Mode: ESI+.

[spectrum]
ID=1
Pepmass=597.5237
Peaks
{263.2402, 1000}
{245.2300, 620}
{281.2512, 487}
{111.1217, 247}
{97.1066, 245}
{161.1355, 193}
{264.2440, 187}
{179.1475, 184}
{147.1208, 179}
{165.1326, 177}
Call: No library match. Formula candidates: C35H69N2O5+, score 0.10. tR 7.0 min.

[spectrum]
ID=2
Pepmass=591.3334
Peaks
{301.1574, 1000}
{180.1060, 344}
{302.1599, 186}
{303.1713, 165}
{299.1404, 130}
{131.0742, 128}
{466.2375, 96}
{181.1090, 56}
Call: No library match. Formula candidates: C28H51N2O9S+, score 0.65. Under C28H51N2O9S+: main product ions: 303.1713 C17H23N2O3+, 299.1404 C17H19N2O3+, 180.1060 C7H18NO2S+. tR 7.0 min.

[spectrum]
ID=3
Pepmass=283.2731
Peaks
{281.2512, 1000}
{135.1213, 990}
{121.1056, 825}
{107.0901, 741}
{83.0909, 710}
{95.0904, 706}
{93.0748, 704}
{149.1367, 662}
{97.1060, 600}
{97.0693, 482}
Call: Best ion formula, uncertain: C17H35N2O+. The call may need more than this one scan. Much of the strong signal is not assigned to this ion. tR 7.3 min.

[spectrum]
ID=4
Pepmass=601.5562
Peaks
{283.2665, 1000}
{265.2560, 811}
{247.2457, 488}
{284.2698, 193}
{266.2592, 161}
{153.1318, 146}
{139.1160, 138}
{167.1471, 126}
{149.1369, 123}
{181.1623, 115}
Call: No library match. Formula candidates: C40H73O3+, score 0.18. tR 7.3 min.

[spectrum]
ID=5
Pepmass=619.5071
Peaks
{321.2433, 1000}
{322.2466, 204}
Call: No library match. Formula candidates: C37H67N2O5+, score 0.14. tR 7.5 min.

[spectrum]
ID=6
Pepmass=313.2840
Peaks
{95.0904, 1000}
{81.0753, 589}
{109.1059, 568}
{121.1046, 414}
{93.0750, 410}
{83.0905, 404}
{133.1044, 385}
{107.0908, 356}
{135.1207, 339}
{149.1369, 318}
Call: Best ion formula, uncertain: C18H37N2O2+. This scan alone may not settle the call. Much of the strong signal is not assigned to this ion. tR 7.7 min.

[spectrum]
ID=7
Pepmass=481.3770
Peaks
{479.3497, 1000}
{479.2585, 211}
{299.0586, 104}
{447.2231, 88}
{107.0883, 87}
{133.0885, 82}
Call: Likely siloxane background ion. This scan alone may not settle the call. tR 8.0 min.

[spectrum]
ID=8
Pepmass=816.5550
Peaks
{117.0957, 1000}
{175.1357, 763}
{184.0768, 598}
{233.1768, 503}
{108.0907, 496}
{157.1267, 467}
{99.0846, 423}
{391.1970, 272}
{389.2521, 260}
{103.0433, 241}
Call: Best ion formula, uncertain: C47H79NO8P+. This scan alone may not settle the call. tR 8.7 min.

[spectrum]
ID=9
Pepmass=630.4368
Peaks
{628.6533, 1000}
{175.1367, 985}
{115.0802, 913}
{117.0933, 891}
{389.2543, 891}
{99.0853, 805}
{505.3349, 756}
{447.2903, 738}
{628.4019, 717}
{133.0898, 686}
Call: Likely siloxane background ion. This scan alone may not settle the call. tR 9.0 min.

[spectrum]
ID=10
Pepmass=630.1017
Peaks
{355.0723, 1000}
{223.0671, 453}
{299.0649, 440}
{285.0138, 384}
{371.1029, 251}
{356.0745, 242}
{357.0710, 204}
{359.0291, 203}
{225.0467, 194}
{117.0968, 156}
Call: Likely siloxane background ion. tR 9.1 min.

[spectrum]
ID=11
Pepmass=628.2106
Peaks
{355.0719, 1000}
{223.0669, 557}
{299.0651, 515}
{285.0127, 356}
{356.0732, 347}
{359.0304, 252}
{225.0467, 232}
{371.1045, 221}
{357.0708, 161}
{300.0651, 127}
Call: Likely siloxane background ion. tR 9.1 min.

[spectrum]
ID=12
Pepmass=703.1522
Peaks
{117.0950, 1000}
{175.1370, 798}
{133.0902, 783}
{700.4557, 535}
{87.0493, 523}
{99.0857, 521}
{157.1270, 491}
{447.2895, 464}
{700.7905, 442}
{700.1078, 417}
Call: Likely siloxane background ion. This scan alone may not settle the call. tR 9.5 min.

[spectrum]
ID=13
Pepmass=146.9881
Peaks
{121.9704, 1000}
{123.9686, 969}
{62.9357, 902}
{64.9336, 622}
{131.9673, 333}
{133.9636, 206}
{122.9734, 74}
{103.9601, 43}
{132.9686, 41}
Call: Likely inorganic or metal-containing ion. tR 10.0 min.

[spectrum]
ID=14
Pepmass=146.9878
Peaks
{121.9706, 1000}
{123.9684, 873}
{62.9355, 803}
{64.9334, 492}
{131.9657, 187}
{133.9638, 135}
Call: Likely inorganic or metal-containing ion. tR 10.5 min.

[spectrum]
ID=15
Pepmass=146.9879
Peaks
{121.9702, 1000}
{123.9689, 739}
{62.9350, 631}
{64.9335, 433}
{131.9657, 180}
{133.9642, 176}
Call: Likely inorganic or metal-containing ion. tR 11.1 min.

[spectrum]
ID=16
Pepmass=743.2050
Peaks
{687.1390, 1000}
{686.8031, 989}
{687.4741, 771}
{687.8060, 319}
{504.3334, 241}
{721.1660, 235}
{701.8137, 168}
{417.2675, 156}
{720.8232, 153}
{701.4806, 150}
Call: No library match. No confident formula. Mass differences fit C4H8 to 687.1390. tR 11.3 min.

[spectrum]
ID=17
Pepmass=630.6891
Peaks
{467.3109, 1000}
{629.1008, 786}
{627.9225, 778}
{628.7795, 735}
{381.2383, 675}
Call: Likely inorganic or metal-containing ion. This scan alone may not settle the call. tR 11.6 min.

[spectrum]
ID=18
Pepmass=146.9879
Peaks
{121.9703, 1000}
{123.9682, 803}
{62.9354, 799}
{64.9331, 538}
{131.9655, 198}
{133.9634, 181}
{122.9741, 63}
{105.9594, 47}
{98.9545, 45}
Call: Likely inorganic or metal-containing ion. tR 11.6 min.

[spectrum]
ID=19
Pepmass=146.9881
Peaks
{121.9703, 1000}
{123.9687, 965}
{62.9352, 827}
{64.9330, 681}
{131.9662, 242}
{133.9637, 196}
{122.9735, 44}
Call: Likely inorganic or metal-containing ion. tR 12.2 min.

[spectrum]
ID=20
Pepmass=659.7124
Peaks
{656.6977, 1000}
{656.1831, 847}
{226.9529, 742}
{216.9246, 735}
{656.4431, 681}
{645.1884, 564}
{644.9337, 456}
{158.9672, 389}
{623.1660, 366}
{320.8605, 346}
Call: Likely inorganic or metal-containing ion. This scan alone may not settle the call. tR 12.2 min.

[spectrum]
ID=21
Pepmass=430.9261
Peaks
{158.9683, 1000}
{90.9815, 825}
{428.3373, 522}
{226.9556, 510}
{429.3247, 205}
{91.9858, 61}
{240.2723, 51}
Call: Likely inorganic or metal-containing ion. tR 12.2 min.

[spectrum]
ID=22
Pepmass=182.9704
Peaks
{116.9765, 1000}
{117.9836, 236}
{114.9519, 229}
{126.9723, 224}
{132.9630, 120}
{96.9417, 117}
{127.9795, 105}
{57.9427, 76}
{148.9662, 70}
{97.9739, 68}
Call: Likely inorganic or metal-containing ion. tR 12.2 min.

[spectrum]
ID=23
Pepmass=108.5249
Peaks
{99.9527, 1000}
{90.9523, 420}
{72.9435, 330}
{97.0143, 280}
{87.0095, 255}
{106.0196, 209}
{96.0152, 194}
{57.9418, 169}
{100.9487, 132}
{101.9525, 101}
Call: Likely inorganic or metal-containing ion. tR 12.3 min.

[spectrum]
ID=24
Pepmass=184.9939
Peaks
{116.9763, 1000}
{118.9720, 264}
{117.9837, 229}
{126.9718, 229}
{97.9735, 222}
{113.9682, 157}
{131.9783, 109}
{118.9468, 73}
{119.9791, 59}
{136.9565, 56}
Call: Likely inorganic or metal-containing ion. tR 12.3 min.

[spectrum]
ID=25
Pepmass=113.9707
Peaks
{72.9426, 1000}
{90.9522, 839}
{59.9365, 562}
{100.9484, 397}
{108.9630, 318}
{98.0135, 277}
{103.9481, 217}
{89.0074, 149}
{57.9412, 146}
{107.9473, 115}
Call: Likely inorganic or metal-containing ion. tR 12.3 min.

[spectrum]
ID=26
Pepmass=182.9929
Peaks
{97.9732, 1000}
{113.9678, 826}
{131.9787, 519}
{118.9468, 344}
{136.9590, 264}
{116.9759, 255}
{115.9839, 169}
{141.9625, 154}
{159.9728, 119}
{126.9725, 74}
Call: Likely inorganic or metal-containing ion. tR 12.4 min.

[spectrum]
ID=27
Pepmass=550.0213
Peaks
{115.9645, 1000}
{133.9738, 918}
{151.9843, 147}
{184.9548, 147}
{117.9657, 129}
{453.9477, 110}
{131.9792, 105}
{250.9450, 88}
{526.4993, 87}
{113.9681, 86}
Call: Likely inorganic or metal-containing ion. tR 12.5 min.

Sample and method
Source: Mus musculus
Instrument: impact
Sample metadata: time: day 17 post-infection; method: LC-MS C18 positive ESI, maXis Impact; infection phase: post; health: Chagas disease (infected); latitude and longitude as deposited: 32.84 N, 117.26 W; material: feces; extract: 50% methanol; treatment: Trypanosoma cruzi infection (CL+Luc)
Tags: Chagas, fecal, Trypanosoma cruzi
